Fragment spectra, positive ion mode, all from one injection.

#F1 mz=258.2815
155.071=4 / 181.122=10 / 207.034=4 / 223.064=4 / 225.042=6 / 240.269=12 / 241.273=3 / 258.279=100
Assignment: Tentative composition C16H36NO+. tR 19.7 min.

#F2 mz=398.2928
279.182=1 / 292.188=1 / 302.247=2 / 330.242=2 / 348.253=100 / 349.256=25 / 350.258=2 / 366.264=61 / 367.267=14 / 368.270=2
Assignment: Tentative composition C22H40NO5+. (p = 0.73). tR 20.5 min.
Assigned peaks: 348.253: C21H34NO3+ (loss of CH6O2); 366.264: C21H36NO4+ (loss of CH4O)

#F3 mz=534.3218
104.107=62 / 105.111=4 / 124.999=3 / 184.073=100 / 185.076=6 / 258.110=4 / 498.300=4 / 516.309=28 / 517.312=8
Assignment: Likely the lipid PC 18:2 (C26H48NO8P, [M+H]+). (p = 0.86). tR 20.8 min.
Assigned peaks: 104.107: C5H14NO+; 184.073: C5H15NO4P+; 498.300: C26H45NO6P+ (loss of 2 H2O); 516.309: C26H47NO7P+ (loss of H2O)

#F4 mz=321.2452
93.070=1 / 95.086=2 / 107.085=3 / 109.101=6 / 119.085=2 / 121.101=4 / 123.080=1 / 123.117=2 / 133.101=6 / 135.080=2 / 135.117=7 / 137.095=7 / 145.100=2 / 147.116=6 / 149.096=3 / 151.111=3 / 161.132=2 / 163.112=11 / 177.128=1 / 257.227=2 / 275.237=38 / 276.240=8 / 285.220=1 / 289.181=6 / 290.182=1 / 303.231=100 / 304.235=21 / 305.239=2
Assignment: Tentatively 12,15-Epoxy-13,14-dimethyloctadeca-12,14,16-trienoic acid, CC=Cc1oc(CCCCCCCCCCC(=O)O)c(C)c1C or a related isomer (C20H32O3, [M+H]+). (p = 0.56). tR 21.1 min.
Assigned peaks: 109.101: C8H13+; 133.101: C10H13+; 135.117: C10H15+; 137.095: C9H13O+; 147.116: C11H15+; 163.112: C11H15O+; 275.237: C19H31O+ (loss of CH2O2); 303.231: C20H31O2+ (loss of H2O)
Possible structures for C20H32O3 [M+H]+ (probability): 12,15-Epoxy-13,14-dimethyloctadeca-12,14,16-trienoic acid, CC=Cc1oc(CCCCCCCCCCC(=O)O)c(C)c1C 0.56; 6-Oxocativic acid, CC1=CC(=O)C2C(C)(C)CCCC2(C)C1CCC(C)CC(=O)O 0.06; something else 0.38

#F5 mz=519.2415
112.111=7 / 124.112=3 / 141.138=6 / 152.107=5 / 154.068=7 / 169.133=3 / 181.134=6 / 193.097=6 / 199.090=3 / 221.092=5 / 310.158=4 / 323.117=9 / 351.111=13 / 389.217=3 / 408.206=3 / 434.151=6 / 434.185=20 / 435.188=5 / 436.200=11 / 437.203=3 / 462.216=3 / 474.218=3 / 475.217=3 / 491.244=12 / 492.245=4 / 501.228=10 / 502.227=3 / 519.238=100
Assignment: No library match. Candidate ion formulas, none certain: C27H36KN4O4+ (score 0.60, explains 93%). Top candidate: [M+K]+ of C27H36N4O4. Under C27H36KN4O4+: fragment formulas: 501.228 C27H34KN4O3+, 491.244 C26H36KN4O3+, 462.216 C25H33KN3O3+, 436.200 C23H31KN3O3+, 434.185 C23H29KN3O3+, 351.111 C18H20KN2O3+, 310.158 C18H25KNO+, 169.133 C9H17N2O+, 152.107 C9H14NO+, 141.138 C8H17N2+, 124.112 C8H14N+, 112.111 C7H14N+. Mass differences fit H2O to 501.228, CO to 491.244, CH3NO to 474.218. tR 22.3 min.

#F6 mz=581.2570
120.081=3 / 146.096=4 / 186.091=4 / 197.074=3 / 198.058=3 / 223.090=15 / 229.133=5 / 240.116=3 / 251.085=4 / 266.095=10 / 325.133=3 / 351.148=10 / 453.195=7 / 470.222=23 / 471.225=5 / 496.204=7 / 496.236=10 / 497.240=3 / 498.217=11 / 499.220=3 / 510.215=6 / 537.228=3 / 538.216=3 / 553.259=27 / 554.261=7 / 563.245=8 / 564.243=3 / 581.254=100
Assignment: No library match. Candidate ion formulas, none certain: C28H41N2O9S+ (score 0.15, explains 95%). Mass differences fit CO to 553.259. Fragments with one fitting formula: 146.096 C10H12N+, 120.081 C8H10N+. tR 22.3 min.

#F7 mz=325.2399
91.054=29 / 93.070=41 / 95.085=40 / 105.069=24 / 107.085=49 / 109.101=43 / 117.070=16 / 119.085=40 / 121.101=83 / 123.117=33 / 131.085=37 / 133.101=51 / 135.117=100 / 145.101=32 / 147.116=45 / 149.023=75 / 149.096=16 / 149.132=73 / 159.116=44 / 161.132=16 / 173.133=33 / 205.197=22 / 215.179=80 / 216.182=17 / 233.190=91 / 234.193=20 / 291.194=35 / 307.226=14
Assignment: Likely the lipid MG 16:3 (C19H32O4, [M+H]+). (p = 0.85). tR 22.7 min.
Assigned peaks: 91.054: C7H7+; 93.070: C7H9+; 95.085: C7H11+; 105.069: C8H9+; 107.085: C8H11+; 109.101: C8H13+; 117.070: C9H9+; 119.085: C9H11+; 121.101: C9H13+; 123.117: C9H15+; 131.085: C10H11+; 133.101: C10H13+; 135.117: C10H15+; 145.101: C11H13+; 147.116: C11H15+; 149.096: C10H13O+; 149.132: C11H17+; 159.116: C12H15+; 161.132: C12H17+; 173.133: C13H17+; 215.179: C16H23+; 233.190: C16H25O+ (loss of C3H8O3); 291.194: C18H27O3+ (loss of CH6O); 307.226: C19H31O3+ (loss of H2O)

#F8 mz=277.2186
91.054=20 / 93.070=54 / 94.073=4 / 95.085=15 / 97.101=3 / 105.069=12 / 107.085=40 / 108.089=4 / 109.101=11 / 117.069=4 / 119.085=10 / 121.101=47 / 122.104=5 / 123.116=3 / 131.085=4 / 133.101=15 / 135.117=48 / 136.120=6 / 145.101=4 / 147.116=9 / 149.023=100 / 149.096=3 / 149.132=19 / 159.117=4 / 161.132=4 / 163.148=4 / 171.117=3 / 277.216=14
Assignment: Ion formula C18H29O2+; adduct and structure open. (p = 1.00). tR 22.7 min.
Assigned peaks: 91.054: C7H7+; 93.070: C7H9+; 95.085: C7H11+; 105.069: C8H9+; 107.085: C8H11+; 109.101: C8H13+; 119.085: C9H11+; 121.101: C9H13+; 131.085: C10H11+; 133.101: C10H13+; 135.117: C10H15+; 147.116: C11H15+; 149.132: C11H17+; 277.216: C18H29O2+ precursor

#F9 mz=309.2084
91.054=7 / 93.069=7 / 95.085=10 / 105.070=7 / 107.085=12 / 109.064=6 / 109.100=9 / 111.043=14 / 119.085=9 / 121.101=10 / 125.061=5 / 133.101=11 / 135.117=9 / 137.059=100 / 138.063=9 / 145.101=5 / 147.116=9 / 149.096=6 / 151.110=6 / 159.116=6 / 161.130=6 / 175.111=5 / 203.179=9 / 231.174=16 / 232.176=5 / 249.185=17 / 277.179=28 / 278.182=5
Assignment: Likely formula C18H28O4 ([M+H]+, ion C18H29O4+). (p = 0.76). tR 22.9 min.
Assigned peaks: 91.054: C7H7+; 93.069: C7H9+; 95.085: C7H11+; 105.070: C8H9+; 107.085: C8H11+; 109.064: C7H9O+; 109.100: C8H13+; 111.043: C6H7O2+; 119.085: C9H11+; 121.101: C9H13+; 133.101: C10H13+; 135.117: C10H15+; 137.059: C8H9O2+; 145.101: C11H13+; 147.116: C11H15+; 149.096: C10H13O+; 151.110: C10H15O+; 159.116: C12H15+; 175.111: C12H15O+; 203.179: C15H23+; 231.174: C16H23O+ (loss of C2H6O3); 249.185: C16H25O2+ (loss of C2H4O2); 277.179: C17H25O3+ (loss of CH4O)

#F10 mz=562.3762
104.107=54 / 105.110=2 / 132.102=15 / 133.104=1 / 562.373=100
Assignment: [M+H]+ of C32H51NO7; probably LDGCC 22:6, CCC=CCC=CCC=CCC=CCC=CCC=CCCC(=O)OCC(O)COC(OCC[N+](C)(C)C)C(=O)[O-] or a near isomer. (p = 0.80). tR 23.3 min.
Assigned peaks: 104.107: C5H14NO+; 132.102: C6H14NO2+; 562.373: C32H52NO7+ precursor
Possible structures for C32H51NO7 [M+H]+ (probability): LDGCC 22:6, CCC=CCC=CCC=CCC=CCC=CCC=CCCC(=O)OCC(O)COC(OCC[N+](C)(C)C)C(=O)[O-] 0.80; something else 0.20

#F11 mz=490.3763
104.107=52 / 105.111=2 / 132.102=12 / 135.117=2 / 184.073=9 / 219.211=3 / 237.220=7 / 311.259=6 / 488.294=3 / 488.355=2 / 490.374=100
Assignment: [M+H]+ of C26H51NO7; probably LDGCC 16:0, CCCCCCCCCCCCCCCC(=O)OCC(O)COC(OCC[N+](C)(C)C)C(=O)[O-] or a near isomer. (p = 0.80). tR 23.8 min.
Assigned peaks: 104.107: C5H14NO+; 132.102: C6H14NO2+; 135.117: C10H15+; 219.211: C16H27+; 237.220: C16H29O+; 311.259: C19H35O3+; 490.374: C26H52NO7+ precursor
Possible structures for C26H51NO7 [M+H]+ (probability): LDGCC 16:0, CCCCCCCCCCCCCCCC(=O)OCC(O)COC(OCC[N+](C)(C)C)C(=O)[O-] 0.80; something else 0.20

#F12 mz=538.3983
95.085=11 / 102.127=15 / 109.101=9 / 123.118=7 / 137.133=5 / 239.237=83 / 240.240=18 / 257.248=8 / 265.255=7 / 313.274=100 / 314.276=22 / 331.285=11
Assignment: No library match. No formula scored well. Fragments with one fitting formula: 137.133 C10H17+, 123.118 C9H15+, 109.101 C8H13+, 102.127 C6H16N+, 95.085 C7H11+. tR 24.9 min.

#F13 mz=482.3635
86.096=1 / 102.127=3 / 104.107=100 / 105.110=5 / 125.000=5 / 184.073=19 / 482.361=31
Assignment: Likely the lipid LPC O-16:0 (C24H52NO6P, [M+H]+). (p = 0.84). tR 25.3 min.
Assigned peaks: 104.107: C5H14NO+; 125.000: C2H6O4P+; 184.073: C5H15NO4P+; 482.361: C24H53NO6P+ precursor

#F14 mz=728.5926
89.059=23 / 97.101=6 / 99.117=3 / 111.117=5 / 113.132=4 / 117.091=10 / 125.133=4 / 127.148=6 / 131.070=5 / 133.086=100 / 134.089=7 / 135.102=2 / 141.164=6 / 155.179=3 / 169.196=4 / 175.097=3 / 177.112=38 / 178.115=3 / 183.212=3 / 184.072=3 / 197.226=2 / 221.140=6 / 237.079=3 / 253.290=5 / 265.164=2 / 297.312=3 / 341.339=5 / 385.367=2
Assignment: Tentatively CCCCCCCCCCCCCCCCCCOCCOCCOCCOCCOCCOCCOCCOCCOCCOCCO or a related isomer (C38H78O11, [M+NH4]+). (p = 0.60). tR 27.0 min.
Assigned peaks: 97.101: C7H13+; 111.117: C8H15+; 113.132: C8H17+; 117.091: C6H13O2+; 127.148: C9H19+; 131.070: C6H11O3+; 141.164: C10H21+; 253.290: C18H37+; 341.339: C22H45O2+
Possible structures for C38H78O11 [M+NH4]+ (probability): CCCCCCCCCCCCCCCCCCOCCOCCOCCOCCOCCOCCOCCOCCOCCOCCO 0.60; something else 0.40

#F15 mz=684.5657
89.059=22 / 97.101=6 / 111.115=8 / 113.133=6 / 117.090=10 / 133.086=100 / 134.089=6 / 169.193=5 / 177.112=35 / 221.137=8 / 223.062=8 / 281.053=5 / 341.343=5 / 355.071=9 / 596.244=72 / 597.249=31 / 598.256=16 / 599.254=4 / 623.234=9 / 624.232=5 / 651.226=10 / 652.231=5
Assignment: Tentatively CCCCCCCCCCCCCCCCCCOCCOCCOCCOCCOCCOCCOCCOCCOCCO or a related isomer (C36H74O10, [M+NH4]+). This scan alone may not settle the call. (p = 0.55). tR 27.1 min.
Assigned peaks: 97.101: C7H13+; 111.115: C8H15+; 113.133: C8H17+; 117.090: C6H13O2+; 169.193: C12H25+; 341.343: C22H45O2+
Possible structures for C36H74O10 [M+NH4]+ (probability): CCCCCCCCCCCCCCCCCCOCCOCCOCCOCCOCCOCCOCCOCCOCCO 0.55; something else 0.45

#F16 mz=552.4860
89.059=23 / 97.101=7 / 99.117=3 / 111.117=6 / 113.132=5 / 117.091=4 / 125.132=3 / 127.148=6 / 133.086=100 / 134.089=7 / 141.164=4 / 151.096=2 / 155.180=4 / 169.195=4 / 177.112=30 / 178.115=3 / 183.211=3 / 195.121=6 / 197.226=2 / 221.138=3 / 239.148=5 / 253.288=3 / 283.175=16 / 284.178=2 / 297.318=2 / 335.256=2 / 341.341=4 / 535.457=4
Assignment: Tentatively CCCCCCCCCCCCCCCCCCOCCOCCOCCOCCOCCOCCO or a related isomer (C30H62O7, [M+NH4]+). Likely class: Organooxygen compounds. (p = 0.67). tR 27.1 min.
Assigned peaks: 97.101: C7H13+; 111.117: C8H15+; 113.132: C8H17+; 127.148: C9H19+; 141.164: C10H21+; 155.180: C11H23+; 195.121: C8H19O5+; 239.148: C10H23O6+; 283.175: C12H27O7+
Possible structures for C30H62O7 [M+NH4]+ (probability): CCCCCCCCCCCCCCCCCCOCCOCCOCCOCCOCCOCCO 0.67; something else 0.33

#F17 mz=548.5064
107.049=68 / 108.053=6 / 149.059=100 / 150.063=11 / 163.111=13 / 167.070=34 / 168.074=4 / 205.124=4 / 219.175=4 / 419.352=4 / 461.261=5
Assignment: [M+NH4]+ of C35H62O3; probably Irganox 1076, CCCCCCCCCCCCCCCCCCOC(=O)CCc1cc(C(C)(C)C)c(O)c(C(C)(C)C)c1 or a near isomer. (p = 0.71). tR 30.5 min.
Assigned peaks: 107.049: C7H7O+; 149.059: C9H9O2+; 163.111: C11H15O+; 167.070: C9H11O3+; 419.352: C27H47O3+
Possible structures for C35H62O3 [M+NH4]+ (probability): Irganox 1076, CCCCCCCCCCCCCCCCCCOC(=O)CCc1cc(C(C)(C)C)c(O)c(C(C)(C)C)c1 0.71; octadecyl 3-(2,3-ditert-butyl-4-hydroxyphenyl)propanoate, CCCCCCCCCCCCCCCCCCOC(=O)CCc1ccc(O)c(C(C)(C)C)c1C(C)(C)C 0.05; something else 0.24

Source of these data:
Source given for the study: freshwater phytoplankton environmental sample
Acquired on: impact
Preparation in this study: Freeze-dried plankton biomass (~20 mg) ground and extracted 3x with 75% MeOH, evaporated, dissolved in DMSO (4 mg/mL). UHPLC C18 Kinetex column, water/acetonitrile with 0.1% formic acid, Bruker Impact HD ESI-QTOF MS/MS.
Sample metadata: extract: 75% methanol in water; method: C18 reversed-phase, ESI positive, Bruker Impact HD QTOF; material: plankton net biomass from pond surface water; setting: eutrophic fishpond
Data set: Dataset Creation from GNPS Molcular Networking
Tags: cyanobacteria, cyanopeptides, eutrophication, harmful bloom
